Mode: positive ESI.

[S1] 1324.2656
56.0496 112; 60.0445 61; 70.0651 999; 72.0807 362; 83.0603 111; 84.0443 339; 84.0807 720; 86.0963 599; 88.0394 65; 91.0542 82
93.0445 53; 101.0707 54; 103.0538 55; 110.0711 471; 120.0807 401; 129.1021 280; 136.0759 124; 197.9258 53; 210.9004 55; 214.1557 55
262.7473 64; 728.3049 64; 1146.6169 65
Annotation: Low-mass fragments fit 136.0759 C8H10NO+, 129.1021 C6H13N2O+, 120.0807 C8H10N+, 110.0711 C5H8N3+, 103.0538 C8H7+, 101.0707 C4H9N2O+, 93.0445 C5H5N2+, 91.0542 C7H7+, 88.0394 C3H6NO2+, 86.0963 C5H12N+, 84.0807 C5H10N+, 84.0443 C4H6NO+, 83.0603 C4H7N2+, 72.0807 C4H10N+, 70.0651 C4H8N+, 60.0445 C2H6NO+, 56.0496 C3H6N+. Commonly read as 120.0807 (phenylalanine immonium), 110.0711 (histidine immonium), 86.0963 (leucine or isoleucine immonium), though other structures fit. tR 5.0 min.

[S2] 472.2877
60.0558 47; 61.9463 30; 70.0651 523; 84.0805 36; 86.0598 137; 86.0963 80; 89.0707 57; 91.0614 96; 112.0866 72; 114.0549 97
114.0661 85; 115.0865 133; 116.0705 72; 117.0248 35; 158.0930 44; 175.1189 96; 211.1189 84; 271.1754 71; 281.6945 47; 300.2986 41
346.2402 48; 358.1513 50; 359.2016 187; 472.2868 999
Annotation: Low-mass fragments fit 116.0705 C5H10NO2+, 115.0865 C5H11N2O+, 114.0661 C4H8N3O+, 114.0549 C5H8NO2+, 112.0866 C5H10N3+, 89.0707 C3H9N2O+, 86.0963 C5H12N+, 86.0598 C4H8NO+, 84.0805 C5H10N+, 70.0651 C4H8N+. Commonly read as 86.0963 (leucine or isoleucine immonium), 70.0651 (proline immonium), though other structures fit. tR 3.7 min.

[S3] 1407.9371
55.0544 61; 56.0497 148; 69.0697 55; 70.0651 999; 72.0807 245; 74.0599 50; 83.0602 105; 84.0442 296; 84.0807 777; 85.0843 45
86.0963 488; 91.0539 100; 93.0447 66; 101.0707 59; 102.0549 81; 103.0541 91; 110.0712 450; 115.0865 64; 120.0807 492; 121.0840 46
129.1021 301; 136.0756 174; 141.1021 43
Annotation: Low-mass fragments fit 136.0756 C8H10NO+, 129.1021 C6H13N2O+, 120.0807 C8H10N+, 115.0865 C5H11N2O+, 110.0712 C5H8N3+, 103.0541 C8H7+, 102.0549 C4H8NO2+, 101.0707 C4H9N2O+, 93.0447 C5H5N2+, 91.0539 C7H7+, 86.0963 C5H12N+, 84.0807 C5H10N+, 84.0442 C4H6NO+, 83.0602 C4H7N2+, 72.0807 C4H10N+, 70.0651 C4H8N+, 69.0697 C5H9+, 56.0497 C3H6N+, 55.0544 C4H7+. Commonly read as 136.0756 (tyrosine immonium), 120.0807 (phenylalanine immonium), 110.0712 (histidine immonium), though other structures fit. tR 4.9 min.

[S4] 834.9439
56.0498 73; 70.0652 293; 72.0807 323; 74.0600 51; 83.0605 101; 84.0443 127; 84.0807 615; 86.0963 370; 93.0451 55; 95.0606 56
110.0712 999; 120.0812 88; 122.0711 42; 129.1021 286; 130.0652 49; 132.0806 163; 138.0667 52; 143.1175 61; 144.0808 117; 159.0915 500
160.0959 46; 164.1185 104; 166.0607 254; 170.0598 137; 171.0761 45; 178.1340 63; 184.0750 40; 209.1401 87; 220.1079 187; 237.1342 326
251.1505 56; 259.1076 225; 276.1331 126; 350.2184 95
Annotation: Low-mass fragments fit 159.0915 C10H11N2+, 144.0808 C10H10N+, 143.1175 C7H15N2O+, 132.0806 C9H10N+, 129.1021 C6H13N2O+, 120.0812 C8H10N+, 110.0712 C5H8N3+, 95.0606 C5H7N2+, 93.0451 C5H5N2+, 86.0963 C5H12N+, 84.0807 C5H10N+, 84.0443 C4H6NO+, 83.0605 C4H7N2+, 74.0600 C3H8NO+, 72.0807 C4H10N+, 70.0652 C4H8N+, 56.0498 C3H6N+. Commonly read as 159.0915 (tryptophan immonium), 110.0712 (histidine immonium), 84.0807 (lysine or pipecolate immonium), though other structures fit. tR 4.3 min.

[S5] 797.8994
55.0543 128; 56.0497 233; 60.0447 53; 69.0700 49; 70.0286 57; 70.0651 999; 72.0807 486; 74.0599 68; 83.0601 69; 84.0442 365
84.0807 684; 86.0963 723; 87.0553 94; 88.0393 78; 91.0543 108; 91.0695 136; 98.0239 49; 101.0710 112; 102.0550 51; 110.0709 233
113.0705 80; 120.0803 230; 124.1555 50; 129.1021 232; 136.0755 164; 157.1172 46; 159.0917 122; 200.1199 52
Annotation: Low-mass fragments fit 159.0917 C10H11N2+, 136.0755 C8H10NO+, 129.1021 C6H13N2O+, 120.0803 C8H10N+, 113.0705 C5H9N2O+, 110.0709 C5H8N3+, 102.0550 C4H8NO2+, 101.0710 C4H9N2O+, 91.0543 C7H7+, 88.0393 C3H6NO2+, 87.0553 C3H7N2O+, 86.0963 C5H12N+, 84.0807 C5H10N+, 84.0442 C4H6NO+, 83.0601 C4H7N2+, 74.0599 C3H8NO+, 72.0807 C4H10N+, 70.0651 C4H8N+, 70.0286 C3H4NO+, 60.0447 C2H6NO+, 56.0497 C3H6N+, 55.0543 C4H7+. Commonly read as 136.0755 (tyrosine immonium), 120.0803 (phenylalanine immonium), 110.0709 (histidine immonium), though other structures fit. tR 5.0 min.

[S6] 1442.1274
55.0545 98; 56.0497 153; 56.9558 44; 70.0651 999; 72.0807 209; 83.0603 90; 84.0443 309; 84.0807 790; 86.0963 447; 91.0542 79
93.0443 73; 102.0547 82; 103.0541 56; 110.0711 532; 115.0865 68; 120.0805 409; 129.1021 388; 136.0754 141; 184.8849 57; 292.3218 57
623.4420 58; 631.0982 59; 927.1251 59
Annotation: Low-mass fragments fit 136.0754 C8H10NO+, 129.1021 C6H13N2O+, 120.0805 C8H10N+, 115.0865 C5H11N2O+, 110.0711 C5H8N3+, 103.0541 C8H7+, 102.0547 C4H8NO2+, 93.0443 C5H5N2+, 91.0542 C7H7+, 86.0963 C5H12N+, 84.0807 C5H10N+, 84.0443 C4H6NO+, 83.0603 C4H7N2+, 72.0807 C4H10N+, 70.0651 C4H8N+, 56.0497 C3H6N+, 55.0545 C4H7+. Commonly read as 120.0805 (phenylalanine immonium), 110.0711 (histidine immonium), 86.0963 (leucine or isoleucine immonium), though other structures fit. tR 4.8 min.

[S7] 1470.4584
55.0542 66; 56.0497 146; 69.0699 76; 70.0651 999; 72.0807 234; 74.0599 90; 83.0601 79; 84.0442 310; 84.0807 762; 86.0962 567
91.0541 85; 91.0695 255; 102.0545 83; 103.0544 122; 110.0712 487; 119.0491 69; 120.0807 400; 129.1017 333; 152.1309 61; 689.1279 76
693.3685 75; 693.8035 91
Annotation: Low-mass fragments fit 120.0807 C8H10N+, 110.0712 C5H8N3+, 103.0544 C8H7+, 102.0545 C4H8NO2+, 91.0541 C7H7+, 86.0962 C5H12N+, 84.0807 C5H10N+, 84.0442 C4H6NO+, 83.0601 C4H7N2+, 74.0599 C3H8NO+, 72.0807 C4H10N+, 70.0651 C4H8N+, 69.0699 C5H9+, 56.0497 C3H6N+, 55.0542 C4H7+. Commonly read as 120.0807 (phenylalanine immonium), 110.0712 (histidine immonium), 86.0962 (leucine or isoleucine immonium), though other structures fit. tR 5.0 min.

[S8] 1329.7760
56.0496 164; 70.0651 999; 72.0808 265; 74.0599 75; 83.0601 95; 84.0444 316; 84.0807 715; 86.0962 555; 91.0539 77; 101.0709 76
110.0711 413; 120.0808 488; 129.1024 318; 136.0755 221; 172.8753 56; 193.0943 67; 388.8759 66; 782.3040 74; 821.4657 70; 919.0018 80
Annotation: Low-mass fragments fit 136.0755 C8H10NO+, 129.1024 C6H13N2O+, 120.0808 C8H10N+, 110.0711 C5H8N3+, 101.0709 C4H9N2O+, 91.0539 C7H7+, 86.0962 C5H12N+, 84.0807 C5H10N+, 84.0444 C4H6NO+, 83.0601 C4H7N2+, 74.0599 C3H8NO+, 72.0808 C4H10N+, 70.0651 C4H8N+, 56.0496 C3H6N+. Commonly read as 136.0755 (tyrosine immonium), 120.0808 (phenylalanine immonium), 110.0711 (histidine immonium), though other structures fit. tR 4.9 min.

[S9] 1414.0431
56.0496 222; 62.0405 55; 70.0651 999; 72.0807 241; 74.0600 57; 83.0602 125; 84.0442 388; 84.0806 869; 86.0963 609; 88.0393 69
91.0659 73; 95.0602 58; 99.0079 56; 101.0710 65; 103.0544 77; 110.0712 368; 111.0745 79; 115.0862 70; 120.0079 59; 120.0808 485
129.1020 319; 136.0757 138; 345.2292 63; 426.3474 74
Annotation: Low-mass fragments fit 136.0757 C8H10NO+, 129.1020 C6H13N2O+, 120.0808 C8H10N+, 115.0862 C5H11N2O+, 110.0712 C5H8N3+, 103.0544 C8H7+, 101.0710 C4H9N2O+, 99.0079 C4H3O3+, 95.0602 C5H7N2+, 88.0393 C3H6NO2+, 86.0963 C5H12N+, 84.0806 C5H10N+, 84.0442 C4H6NO+, 83.0602 C4H7N2+, 74.0600 C3H8NO+, 72.0807 C4H10N+, 70.0651 C4H8N+, 56.0496 C3H6N+. Commonly read as 120.0808 (phenylalanine immonium), 110.0712 (histidine immonium), 86.0963 (leucine or isoleucine immonium), though other structures fit. tR 4.9 min.

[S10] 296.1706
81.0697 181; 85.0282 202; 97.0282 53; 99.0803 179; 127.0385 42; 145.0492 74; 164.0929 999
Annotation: C12H26NO7+; most likely C12H22O7 as [M+NH4]+. No structure assigned. tR 3.2 min.

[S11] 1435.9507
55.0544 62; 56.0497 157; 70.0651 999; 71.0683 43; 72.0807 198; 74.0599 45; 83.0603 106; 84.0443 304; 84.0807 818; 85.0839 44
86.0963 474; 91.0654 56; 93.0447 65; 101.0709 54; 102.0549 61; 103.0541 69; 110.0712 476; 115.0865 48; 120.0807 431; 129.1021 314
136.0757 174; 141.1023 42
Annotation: Low-mass fragments fit 136.0757 C8H10NO+, 129.1021 C6H13N2O+, 120.0807 C8H10N+, 110.0712 C5H8N3+, 103.0541 C8H7+, 102.0549 C4H8NO2+, 101.0709 C4H9N2O+, 93.0447 C5H5N2+, 86.0963 C5H12N+, 84.0807 C5H10N+, 84.0443 C4H6NO+, 83.0603 C4H7N2+, 72.0807 C4H10N+, 70.0651 C4H8N+, 56.0497 C3H6N+, 55.0544 C4H7+. Commonly read as 136.0757 (tyrosine immonium), 120.0807 (phenylalanine immonium), 110.0712 (histidine immonium), though other structures fit. tR 4.8 min.

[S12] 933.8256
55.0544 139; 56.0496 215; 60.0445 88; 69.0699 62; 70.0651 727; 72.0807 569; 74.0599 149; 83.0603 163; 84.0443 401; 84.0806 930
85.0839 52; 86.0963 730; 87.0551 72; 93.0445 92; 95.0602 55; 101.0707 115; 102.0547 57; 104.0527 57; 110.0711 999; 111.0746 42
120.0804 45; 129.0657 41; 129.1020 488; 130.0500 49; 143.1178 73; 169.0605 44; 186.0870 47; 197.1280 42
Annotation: Low-mass fragments fit 143.1178 C7H15N2O+, 129.1020 C6H13N2O+, 110.0711 C5H8N3+, 102.0547 C4H8NO2+, 101.0707 C4H9N2O+, 95.0602 C5H7N2+, 93.0445 C5H5N2+, 87.0551 C3H7N2O+, 86.0963 C5H12N+, 84.0806 C5H10N+, 84.0443 C4H6NO+, 83.0603 C4H7N2+, 74.0599 C3H8NO+, 72.0807 C4H10N+, 70.0651 C4H8N+, 69.0699 C5H9+, 60.0445 C2H6NO+, 56.0496 C3H6N+, 55.0544 C4H7+. Commonly read as 110.0711 (histidine immonium), 86.0963 (leucine or isoleucine immonium), 84.0806 (lysine or pipecolate immonium), though other structures fit. tR 4.1 min.

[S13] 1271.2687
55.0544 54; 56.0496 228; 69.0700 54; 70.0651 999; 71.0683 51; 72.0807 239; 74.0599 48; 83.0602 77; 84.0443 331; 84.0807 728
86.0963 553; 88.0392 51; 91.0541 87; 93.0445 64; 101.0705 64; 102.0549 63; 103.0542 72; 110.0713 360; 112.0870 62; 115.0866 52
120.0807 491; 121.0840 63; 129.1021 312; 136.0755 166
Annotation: Low-mass fragments fit 136.0755 C8H10NO+, 129.1021 C6H13N2O+, 120.0807 C8H10N+, 115.0866 C5H11N2O+, 112.0870 C5H10N3+, 110.0713 C5H8N3+, 103.0542 C8H7+, 102.0549 C4H8NO2+, 101.0705 C4H9N2O+, 93.0445 C5H5N2+, 91.0541 C7H7+, 88.0392 C3H6NO2+, 86.0963 C5H12N+, 84.0807 C5H10N+, 84.0443 C4H6NO+, 83.0602 C4H7N2+, 72.0807 C4H10N+, 70.0651 C4H8N+, 69.0700 C5H9+, 56.0496 C3H6N+, 55.0544 C4H7+. Commonly read as 136.0755 (tyrosine immonium), 120.0807 (phenylalanine immonium), 110.0713 (histidine immonium), though other structures fit. tR 4.9 min.

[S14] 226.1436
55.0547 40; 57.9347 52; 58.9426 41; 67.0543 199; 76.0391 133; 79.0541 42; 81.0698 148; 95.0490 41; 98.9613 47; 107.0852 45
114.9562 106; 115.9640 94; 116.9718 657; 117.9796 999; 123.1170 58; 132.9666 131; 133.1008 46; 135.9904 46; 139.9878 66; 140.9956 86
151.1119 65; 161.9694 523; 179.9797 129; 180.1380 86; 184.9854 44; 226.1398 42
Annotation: Ion formula C12H20NO3+; adduct and structure open. This scan alone may not settle the call. Much of the strong signal is not assigned to this ion. tR 4.6 min.

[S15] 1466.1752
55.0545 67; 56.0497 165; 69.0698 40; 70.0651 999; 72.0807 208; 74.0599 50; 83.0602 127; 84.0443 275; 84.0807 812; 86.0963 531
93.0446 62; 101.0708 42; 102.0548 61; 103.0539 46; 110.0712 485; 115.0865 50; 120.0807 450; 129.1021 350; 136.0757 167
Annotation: Low-mass fragments fit 136.0757 C8H10NO+, 129.1021 C6H13N2O+, 120.0807 C8H10N+, 115.0865 C5H11N2O+, 110.0712 C5H8N3+, 102.0548 C4H8NO2+, 93.0446 C5H5N2+, 86.0963 C5H12N+, 84.0807 C5H10N+, 84.0443 C4H6NO+, 83.0602 C4H7N2+, 72.0807 C4H10N+, 70.0651 C4H8N+, 56.0497 C3H6N+, 55.0545 C4H7+. Commonly read as 136.0757 (tyrosine immonium), 120.0807 (phenylalanine immonium), 110.0712 (histidine immonium), though other structures fit. tR 4.8 min.

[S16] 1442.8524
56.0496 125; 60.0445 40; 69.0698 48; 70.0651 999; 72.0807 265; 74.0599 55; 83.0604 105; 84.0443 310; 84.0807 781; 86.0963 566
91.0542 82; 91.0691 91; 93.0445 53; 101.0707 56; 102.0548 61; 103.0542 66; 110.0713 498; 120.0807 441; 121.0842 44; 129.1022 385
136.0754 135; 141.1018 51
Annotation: Low-mass fragments fit 141.1018 C7H13N2O+, 136.0754 C8H10NO+, 129.1022 C6H13N2O+, 120.0807 C8H10N+, 110.0713 C5H8N3+, 103.0542 C8H7+, 102.0548 C4H8NO2+, 101.0707 C4H9N2O+, 93.0445 C5H5N2+, 91.0542 C7H7+, 86.0963 C5H12N+, 84.0807 C5H10N+, 84.0443 C4H6NO+, 83.0604 C4H7N2+, 74.0599 C3H8NO+, 72.0807 C4H10N+, 70.0651 C4H8N+, 56.0496 C3H6N+. Commonly read as 120.0807 (phenylalanine immonium), 110.0713 (histidine immonium), 86.0963 (leucine or isoleucine immonium), though other structures fit. tR 4.8 min.

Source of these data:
Species: Mus musculus
Instrument: Q Exactive
Sample: material: kidney; genotype: Baat knockout; extract: 70% methanol
Title: BAAT knockout mouse metabolome
Repository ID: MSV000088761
